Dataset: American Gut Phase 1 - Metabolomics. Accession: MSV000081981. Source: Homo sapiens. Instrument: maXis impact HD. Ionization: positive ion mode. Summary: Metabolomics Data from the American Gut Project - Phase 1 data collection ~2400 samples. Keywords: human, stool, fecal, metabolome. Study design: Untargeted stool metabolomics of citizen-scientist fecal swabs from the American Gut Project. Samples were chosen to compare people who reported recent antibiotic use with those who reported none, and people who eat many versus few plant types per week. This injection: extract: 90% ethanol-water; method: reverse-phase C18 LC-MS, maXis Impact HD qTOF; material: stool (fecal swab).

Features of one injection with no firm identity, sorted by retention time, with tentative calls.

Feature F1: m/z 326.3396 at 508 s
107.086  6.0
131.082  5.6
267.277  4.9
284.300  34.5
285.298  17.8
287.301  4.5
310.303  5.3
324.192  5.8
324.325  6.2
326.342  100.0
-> The ion is C21H44NO+. A better scan would help confirm this.

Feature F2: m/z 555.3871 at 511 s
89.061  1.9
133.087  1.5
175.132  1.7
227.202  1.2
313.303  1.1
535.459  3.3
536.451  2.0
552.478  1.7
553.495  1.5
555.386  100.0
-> No formula scored well. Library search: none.

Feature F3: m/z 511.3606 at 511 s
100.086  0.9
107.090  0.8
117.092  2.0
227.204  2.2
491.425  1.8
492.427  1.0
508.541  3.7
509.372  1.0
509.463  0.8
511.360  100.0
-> Ion formula probably C27H52NaO7+. This ion alone may not settle the call.

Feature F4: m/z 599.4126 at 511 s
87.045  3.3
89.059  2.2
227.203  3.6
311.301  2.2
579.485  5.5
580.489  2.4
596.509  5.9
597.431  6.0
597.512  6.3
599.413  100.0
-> Ion formula probably C33H59O9+. A better scan would help confirm this.

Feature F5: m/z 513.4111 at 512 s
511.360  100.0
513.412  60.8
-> Ion formula probably C28H58NaO6+. This ion alone may not settle the call. Some main peaks are unassigned, so the spectrum may be mixed.

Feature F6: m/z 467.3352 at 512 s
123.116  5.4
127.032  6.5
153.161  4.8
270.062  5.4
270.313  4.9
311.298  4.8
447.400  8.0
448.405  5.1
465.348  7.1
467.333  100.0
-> Ion formula probably C25H48NaO6+. This ion alone may not settle the call.

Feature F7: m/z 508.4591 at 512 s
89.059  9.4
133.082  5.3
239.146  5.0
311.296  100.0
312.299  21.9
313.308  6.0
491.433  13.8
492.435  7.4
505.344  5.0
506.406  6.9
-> Neutral losses: NH3 to 491.433. Ion formula probably C28H62NO6+. This ion alone may not settle the call. Some main peaks are unassigned, so the spectrum may be mixed.

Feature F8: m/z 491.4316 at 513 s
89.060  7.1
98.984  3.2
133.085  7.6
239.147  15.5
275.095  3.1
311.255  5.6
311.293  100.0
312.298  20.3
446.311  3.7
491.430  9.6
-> The ion is C28H59O6+. A better scan would help confirm this. Some main peaks are unassigned, so the spectrum may be mixed.

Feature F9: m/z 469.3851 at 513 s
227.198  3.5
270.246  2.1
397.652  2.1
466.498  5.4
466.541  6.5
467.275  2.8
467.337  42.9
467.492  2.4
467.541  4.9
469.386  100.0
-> Ion formula probably C26H54NaO5+. This ion alone may not settle the call.

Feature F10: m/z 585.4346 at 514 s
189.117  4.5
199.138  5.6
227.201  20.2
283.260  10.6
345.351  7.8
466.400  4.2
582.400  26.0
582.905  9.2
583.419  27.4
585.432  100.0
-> Ion formula probably C31H62NaO8+. A better scan would help confirm this.

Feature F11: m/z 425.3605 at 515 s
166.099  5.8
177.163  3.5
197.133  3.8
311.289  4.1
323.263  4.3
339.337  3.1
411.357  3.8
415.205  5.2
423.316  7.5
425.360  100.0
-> Ion formula probably C26H49O4+. A better scan would help confirm this.

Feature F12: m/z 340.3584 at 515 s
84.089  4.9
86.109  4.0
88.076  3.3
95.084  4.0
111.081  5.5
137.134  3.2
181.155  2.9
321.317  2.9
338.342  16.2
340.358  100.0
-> Ion formula probably C22H46NO+. A better scan would help confirm this.

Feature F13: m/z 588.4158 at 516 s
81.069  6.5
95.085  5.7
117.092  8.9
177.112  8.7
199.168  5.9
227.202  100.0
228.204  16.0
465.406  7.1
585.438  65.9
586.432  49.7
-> Fragments with one fitting formula: 95.085 C7H11+, 81.069 C6H9+. No formula scored well. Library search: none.

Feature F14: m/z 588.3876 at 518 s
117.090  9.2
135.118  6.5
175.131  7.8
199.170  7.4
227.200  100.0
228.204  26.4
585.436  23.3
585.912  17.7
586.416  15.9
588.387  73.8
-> Ion formula probably C34H54NO7+. A better scan would help confirm this. (p = 0.74).
Ranked candidates for C34H50O7 [M+NH4]+: 22% carbenoxolone, CC1(C(=O)O)CCC2(C)CCC3(C)C(=CC(=O)C4C5(C)CCC(OC(=O)CCC(=O)O)C(C)(C)C5CCC43C)C2C1 | 78% other

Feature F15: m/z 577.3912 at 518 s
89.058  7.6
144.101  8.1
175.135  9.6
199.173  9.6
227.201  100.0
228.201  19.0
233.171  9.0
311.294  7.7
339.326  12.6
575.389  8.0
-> Ion formula probably C30H57O10+. A better scan would help confirm this. (p = 0.78).
Ranked candidates for C30H56O10 [M+H]+: 10% C=C(C)C(=O)OCCOCCOCCOCCOCCOCCOCCOC(=O)CCCCCCCCCCC | 8% CCCCCCCCCCCC(O)CC(=O)OC(CCCCCCC)CC(=O)OC1OC(CO)C(O)C(O)C1O | 3% CCCCCCCCCCCC(CC(=O)OC(=O)CC(O)CCCCCCC)OC1OC(CO)C(O)C(O)C1O | 79% other

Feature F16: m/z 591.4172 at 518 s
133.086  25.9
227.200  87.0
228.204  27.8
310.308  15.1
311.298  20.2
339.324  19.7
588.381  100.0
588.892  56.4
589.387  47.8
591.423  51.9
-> No formula scored well. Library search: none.

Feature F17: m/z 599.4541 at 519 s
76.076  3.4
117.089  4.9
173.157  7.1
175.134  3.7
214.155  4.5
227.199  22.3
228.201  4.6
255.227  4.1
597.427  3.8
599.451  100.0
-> Fragments with one fitting formula: 76.076 C3H10NO+. No formula scored well. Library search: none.

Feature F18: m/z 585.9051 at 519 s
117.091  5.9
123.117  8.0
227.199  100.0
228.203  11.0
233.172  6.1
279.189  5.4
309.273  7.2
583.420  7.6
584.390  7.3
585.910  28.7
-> Fragments with one fitting formula: 123.117 C9H15+, 117.091 C6H13O2+. No formula scored well. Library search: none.

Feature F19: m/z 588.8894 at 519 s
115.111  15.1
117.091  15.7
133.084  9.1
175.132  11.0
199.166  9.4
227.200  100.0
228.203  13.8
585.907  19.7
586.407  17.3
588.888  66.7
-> Fragments with one fitting formula: 117.091 C6H13O2+. No formula scored well. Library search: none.

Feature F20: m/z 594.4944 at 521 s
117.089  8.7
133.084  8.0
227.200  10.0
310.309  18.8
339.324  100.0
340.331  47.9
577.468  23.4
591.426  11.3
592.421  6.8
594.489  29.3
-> Neutral losses: NH3 to 577.468. Ion C32H68NO8+, likely [M+NH4]+ of C32H64O8; structure open.

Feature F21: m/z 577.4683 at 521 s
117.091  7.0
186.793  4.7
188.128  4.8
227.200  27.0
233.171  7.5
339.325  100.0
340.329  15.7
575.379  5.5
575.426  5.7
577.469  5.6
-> Ion formula probably C32H65O8+. A better scan would help confirm this. (p = 0.79)

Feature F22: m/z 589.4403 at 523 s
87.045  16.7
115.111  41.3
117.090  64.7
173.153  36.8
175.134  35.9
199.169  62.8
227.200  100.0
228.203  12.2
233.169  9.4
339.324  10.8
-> Fragments with one fitting formula: 87.045 C4H7O2+. No formula scored well. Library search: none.

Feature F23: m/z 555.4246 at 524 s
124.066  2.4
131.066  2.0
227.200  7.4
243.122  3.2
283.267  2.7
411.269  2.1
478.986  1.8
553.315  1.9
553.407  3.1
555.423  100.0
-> The ion is C30H60NaO7+. A better scan would help confirm this.

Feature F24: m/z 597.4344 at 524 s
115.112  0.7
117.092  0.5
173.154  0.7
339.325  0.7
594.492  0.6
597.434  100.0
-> Ion formula probably C32H62NaO8+. This ion alone may not settle the call. (p = 0.69)

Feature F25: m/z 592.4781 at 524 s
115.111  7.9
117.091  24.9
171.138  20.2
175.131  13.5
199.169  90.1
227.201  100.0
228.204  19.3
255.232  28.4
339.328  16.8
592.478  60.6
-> Ion formula probably C32H66NO8+. This ion alone may not settle the call. (p = 0.79)

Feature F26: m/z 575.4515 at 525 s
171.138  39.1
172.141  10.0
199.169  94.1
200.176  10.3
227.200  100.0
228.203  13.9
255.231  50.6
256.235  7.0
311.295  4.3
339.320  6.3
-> [M+H]+ of C32H62O8; a weak lead is CCCCCCCCCCCC(=O)OCCOCCOCCOCCOCCOC(=O)CCCCCCCCC or something close to it. Likely class: Glycerolipids. (p = 0.70).
Ranked candidates for C32H62O8 [M+H]+: 70% CCCCCCCCCCCC(=O)OCCOCCOCCOCCOCCOC(=O)CCCCCCCCC | 30% other

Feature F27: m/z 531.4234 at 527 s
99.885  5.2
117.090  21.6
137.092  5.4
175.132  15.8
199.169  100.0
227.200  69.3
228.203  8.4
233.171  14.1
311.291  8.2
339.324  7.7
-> The ion is C30H59O7+. A better scan would help confirm this. (p = 0.92)

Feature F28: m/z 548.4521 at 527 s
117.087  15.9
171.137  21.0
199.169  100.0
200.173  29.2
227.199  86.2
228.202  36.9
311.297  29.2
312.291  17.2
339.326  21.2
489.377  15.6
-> Neutral losses: C3H9N to 489.377. Ion formula probably C30H62NO7+. (p = 0.83)

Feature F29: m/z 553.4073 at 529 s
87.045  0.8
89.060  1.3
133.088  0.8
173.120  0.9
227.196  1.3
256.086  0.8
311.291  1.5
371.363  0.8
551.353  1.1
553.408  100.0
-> Ion formula probably C30H58NaO7+. A better scan would help confirm this.

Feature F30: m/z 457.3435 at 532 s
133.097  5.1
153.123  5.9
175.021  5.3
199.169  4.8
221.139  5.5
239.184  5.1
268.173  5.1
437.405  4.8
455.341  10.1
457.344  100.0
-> Ion formula probably C28H45N2O3+. A better scan would help confirm this.

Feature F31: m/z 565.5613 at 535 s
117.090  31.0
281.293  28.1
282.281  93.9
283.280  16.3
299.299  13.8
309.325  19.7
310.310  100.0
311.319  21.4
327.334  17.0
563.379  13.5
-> No formula scored well. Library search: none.

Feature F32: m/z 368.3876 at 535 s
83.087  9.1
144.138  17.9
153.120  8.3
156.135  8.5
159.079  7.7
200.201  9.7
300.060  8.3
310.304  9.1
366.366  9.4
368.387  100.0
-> Peaks explained: 200.201 C12H26NO+, 144.138 C8H18NO+. Ion formula probably C24H50NO+.

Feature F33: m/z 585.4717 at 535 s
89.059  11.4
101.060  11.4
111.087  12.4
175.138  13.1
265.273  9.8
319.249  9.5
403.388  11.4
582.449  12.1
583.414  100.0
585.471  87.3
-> Fragments with one fitting formula: 101.060 C5H9O2+, 89.059 C4H9O2+. No formula scored well. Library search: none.

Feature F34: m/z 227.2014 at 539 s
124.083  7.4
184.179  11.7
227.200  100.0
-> Ion formula probably C14H27O2+. May be an in-source fragment.
